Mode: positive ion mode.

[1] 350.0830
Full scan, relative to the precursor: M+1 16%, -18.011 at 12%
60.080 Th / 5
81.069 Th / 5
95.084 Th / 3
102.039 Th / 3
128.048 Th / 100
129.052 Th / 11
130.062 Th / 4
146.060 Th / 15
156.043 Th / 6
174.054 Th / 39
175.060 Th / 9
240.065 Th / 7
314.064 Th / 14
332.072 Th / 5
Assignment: Likely formula C16H15NO8 ([M+H]+, ion C16H16NO8+). A better scan would help confirm this. tR 7.6 min. Energy setting: 20.
Assigned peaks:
  81.069 C6H9+
  128.048 C9H6N+
  146.060 C9H8NO+
  156.043 C10H6NO+
  174.054 C10H8NO2+
  314.064 C16H12NO6+ (2 H2O lost)

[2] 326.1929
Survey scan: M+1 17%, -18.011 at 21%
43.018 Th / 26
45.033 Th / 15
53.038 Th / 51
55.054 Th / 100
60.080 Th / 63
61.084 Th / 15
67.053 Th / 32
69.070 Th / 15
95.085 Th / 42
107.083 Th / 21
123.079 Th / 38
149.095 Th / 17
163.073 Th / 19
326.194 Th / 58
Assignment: Best ion formula, uncertain: C17H28NO5+. tR 7.7 min. Energy setting: 20.
Assigned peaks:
  43.018 C2H3O+
  45.033 C2H5O+
  53.038 C4H5+
  55.054 C4H7+
  60.080 C3H10N+
  67.053 C5H7+
  69.070 C5H9+
  95.085 C7H11+
  123.079 C8H11O+
  149.095 C10H13O+
  326.194 C17H28NO5+ (precursor)

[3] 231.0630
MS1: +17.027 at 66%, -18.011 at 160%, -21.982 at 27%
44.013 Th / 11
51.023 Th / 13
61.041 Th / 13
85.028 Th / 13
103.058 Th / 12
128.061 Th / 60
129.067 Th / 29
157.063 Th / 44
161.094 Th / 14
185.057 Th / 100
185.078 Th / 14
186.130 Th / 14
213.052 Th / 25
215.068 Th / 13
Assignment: The ion is C13H11O4+. tR 7.6 min. Energy setting: 20.

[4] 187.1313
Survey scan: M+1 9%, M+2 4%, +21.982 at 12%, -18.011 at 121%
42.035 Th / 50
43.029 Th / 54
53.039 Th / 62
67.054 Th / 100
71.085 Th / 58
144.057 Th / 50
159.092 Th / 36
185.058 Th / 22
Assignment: Best ion formula, uncertain: C10H19O3+. tR 7.7 min. Energy setting: 20.

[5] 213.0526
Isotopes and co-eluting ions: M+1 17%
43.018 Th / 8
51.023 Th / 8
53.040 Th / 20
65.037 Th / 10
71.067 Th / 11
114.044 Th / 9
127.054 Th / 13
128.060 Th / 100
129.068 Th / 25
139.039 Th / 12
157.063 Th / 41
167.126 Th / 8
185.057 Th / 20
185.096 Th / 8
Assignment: Best ion formula, uncertain: C13H9O3+. Much of the strong signal is not assigned to this ion. tR 7.6 min. Energy setting: 20.

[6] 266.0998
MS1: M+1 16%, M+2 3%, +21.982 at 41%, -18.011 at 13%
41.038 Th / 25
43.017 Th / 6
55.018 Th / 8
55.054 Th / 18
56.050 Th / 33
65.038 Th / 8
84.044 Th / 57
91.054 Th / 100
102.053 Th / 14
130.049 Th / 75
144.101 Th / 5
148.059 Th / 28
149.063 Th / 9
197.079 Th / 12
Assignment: [M+H]+ of C13H15NO5; a weak lead is N-Phenylacetylglutamic acid, O=C(O)CCC(NC(=O)Cc1ccccc1)C(=O)O or something close to it. tR 7.6 min. Energy setting: 20.
Assigned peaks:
  41.038 C3H5+
  43.017 C2H3O+
  55.018 C3H3O+
  55.054 C4H7+
  56.050 C3H6N+
  65.038 C5H5+
  84.044 C4H6NO+
  91.054 C7H7+
  130.049 C5H8NO3+
  148.059 C5H10NO4+
  197.079 C10H13O4+ (C3H3NO lost)
Possible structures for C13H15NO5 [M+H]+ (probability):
  0.37 N-Phenylacetylglutamic acid, O=C(O)CCC(NC(=O)Cc1ccccc1)C(=O)O
  0.63 something else

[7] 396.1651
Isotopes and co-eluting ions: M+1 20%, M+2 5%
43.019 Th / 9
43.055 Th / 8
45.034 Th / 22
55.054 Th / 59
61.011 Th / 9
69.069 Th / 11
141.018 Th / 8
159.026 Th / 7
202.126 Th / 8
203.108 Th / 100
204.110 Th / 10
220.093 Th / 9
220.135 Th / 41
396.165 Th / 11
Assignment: Losses from the precursor: C6H8O6 to 220.135. Fragments with one fitting formula: 69.069 C5H9+, 55.054 C4H7+. tR 7.5 min. Energy setting: 20.

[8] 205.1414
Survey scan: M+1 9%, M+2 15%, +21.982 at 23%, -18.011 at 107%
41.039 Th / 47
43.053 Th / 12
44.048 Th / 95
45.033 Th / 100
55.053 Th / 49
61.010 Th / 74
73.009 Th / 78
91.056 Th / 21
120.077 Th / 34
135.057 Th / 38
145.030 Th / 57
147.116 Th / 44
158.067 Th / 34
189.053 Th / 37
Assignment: Best ion formula, uncertain: C10H21O4+. A better scan would help confirm this. Much of the strong signal is not assigned to this ion. tR 7.7 min. Energy setting: 20.

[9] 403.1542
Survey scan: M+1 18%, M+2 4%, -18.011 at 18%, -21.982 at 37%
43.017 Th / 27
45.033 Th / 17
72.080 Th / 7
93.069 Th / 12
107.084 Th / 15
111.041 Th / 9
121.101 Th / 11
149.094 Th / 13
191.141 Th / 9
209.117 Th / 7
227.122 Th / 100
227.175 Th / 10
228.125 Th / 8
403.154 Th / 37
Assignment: Best ion formula, uncertain: C16H28NaO10+. A better scan would help confirm this. tR 7.7 min. Energy setting: 20.

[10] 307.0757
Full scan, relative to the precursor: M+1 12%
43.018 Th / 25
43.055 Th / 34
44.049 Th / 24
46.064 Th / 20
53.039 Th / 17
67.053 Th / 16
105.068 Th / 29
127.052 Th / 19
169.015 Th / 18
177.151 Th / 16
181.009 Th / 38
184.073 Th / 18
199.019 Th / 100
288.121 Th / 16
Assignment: Fragments with one fitting formula: 46.064 C2H8N+, 44.049 C2H6N+, 43.018 C2H3O+. tR 7.6 min. Energy setting: 20.

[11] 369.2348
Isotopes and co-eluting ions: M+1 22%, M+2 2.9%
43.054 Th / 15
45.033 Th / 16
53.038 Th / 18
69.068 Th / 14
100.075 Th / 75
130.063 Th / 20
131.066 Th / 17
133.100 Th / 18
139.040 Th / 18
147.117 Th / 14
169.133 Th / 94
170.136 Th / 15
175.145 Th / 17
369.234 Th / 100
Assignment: Best ion formula, uncertain: C19H33N2O5+. A better scan would help confirm this. tR 7.6 min. Energy setting: 20.
Assigned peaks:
  43.054 C3H7+
  45.033 C2H5O+
  53.038 C4H5+
  69.068 C5H9+
  100.075 C5H10NO+
  133.100 C10H13+
  169.133 C9H17N2O+
  369.234 C19H33N2O5+ (precursor)

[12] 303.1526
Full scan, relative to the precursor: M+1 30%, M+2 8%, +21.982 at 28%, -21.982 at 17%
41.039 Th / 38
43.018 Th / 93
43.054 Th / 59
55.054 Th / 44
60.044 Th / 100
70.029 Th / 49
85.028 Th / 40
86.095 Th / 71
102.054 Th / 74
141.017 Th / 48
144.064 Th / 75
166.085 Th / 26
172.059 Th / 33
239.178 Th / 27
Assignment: Best ion formula, uncertain: C13H23N2O6+. A better scan would help confirm this. tR 7.7 min. Energy setting: 20.
Assigned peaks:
  41.039 C3H5+
  43.018 C2H3O+
  43.054 C3H7+
  55.054 C4H7+
  60.044 C2H6NO+
  70.029 C3H4NO+
  85.028 C4H5O2+
  86.095 C5H12N+
  102.054 C4H8NO2+
  141.017 C6H5O4+
  144.064 C6H10NO3+
  166.085 C9H12NO2+
  172.059 C7H10NO4+
Possible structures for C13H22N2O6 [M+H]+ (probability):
  0.06 CC(=O)NC(CCC(=O)NC(CC(C)C)C(=O)O)C(=O)O (in silico)
  0.04 CC(=O)NC(CCC(=O)O)C(=O)NC(CC(C)C)C(=O)O (in silico)
  0.90 something else

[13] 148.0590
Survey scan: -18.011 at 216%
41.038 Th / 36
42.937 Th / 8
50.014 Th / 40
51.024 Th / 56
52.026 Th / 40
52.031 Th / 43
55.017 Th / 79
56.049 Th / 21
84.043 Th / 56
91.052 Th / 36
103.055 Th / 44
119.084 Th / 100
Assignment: The ion is C5H10NO4+. tR 7.6 min. Energy setting: 20.
Assigned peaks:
  41.038 C3H5+
  51.024 C4H3+ (CH7NO4 lost)
  55.017 C3H3O+ (C2H7NO3 lost)
  56.049 C3H6N+ (C2H4O4 lost)
  84.043 C4H6NO+ (CH2O2 + H2O lost)

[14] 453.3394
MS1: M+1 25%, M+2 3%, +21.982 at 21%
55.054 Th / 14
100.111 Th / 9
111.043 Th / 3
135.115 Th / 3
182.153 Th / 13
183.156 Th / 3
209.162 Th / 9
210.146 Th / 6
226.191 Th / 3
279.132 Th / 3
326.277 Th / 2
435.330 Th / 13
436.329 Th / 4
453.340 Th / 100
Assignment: Best ion formula, uncertain: C24H45N4O4+. tR 7.6 min. Energy setting: 20.
Assigned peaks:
  55.054 C4H7+
  100.111 C6H14N+
  111.043 C6H7O2+
  135.115 C10H15+
  182.153 C11H20NO+
  209.162 C12H21N2O+
  210.146 C12H20NO2+
  326.277 C18H36N3O2+
  435.330 C24H43N4O3+ (H2O lost)
  453.340 C24H45N4O4+ (precursor)

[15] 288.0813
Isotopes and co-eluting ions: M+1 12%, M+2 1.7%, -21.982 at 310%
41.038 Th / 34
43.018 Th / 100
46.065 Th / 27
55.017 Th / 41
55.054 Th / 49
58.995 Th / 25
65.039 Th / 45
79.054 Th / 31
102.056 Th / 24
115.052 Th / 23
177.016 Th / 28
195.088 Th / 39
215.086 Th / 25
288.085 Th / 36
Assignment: [M+Na]+ of C13H15NO5; a weak lead is N-Phenylacetylglutamic acid, O=C(O)CCC(NC(=O)Cc1ccccc1)C(=O)O or something close to it. Another ion of the same compound would help confirm this. tR 7.6 min. Energy setting: 20.
Assigned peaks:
  41.038 C3H5+
  43.018 C2H3O+
  46.065 C2H8N+
  55.017 C3H3O+
  55.054 C4H7+
  79.054 C6H7+
  195.088 C10H13NO3+•
  288.085 C13H15NNaO5+ (precursor)

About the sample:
Species: Homo sapiens
Instrument: Bruker TIMS tof MS
Extract: FASP residue (concentrate)
Material: urine
Sample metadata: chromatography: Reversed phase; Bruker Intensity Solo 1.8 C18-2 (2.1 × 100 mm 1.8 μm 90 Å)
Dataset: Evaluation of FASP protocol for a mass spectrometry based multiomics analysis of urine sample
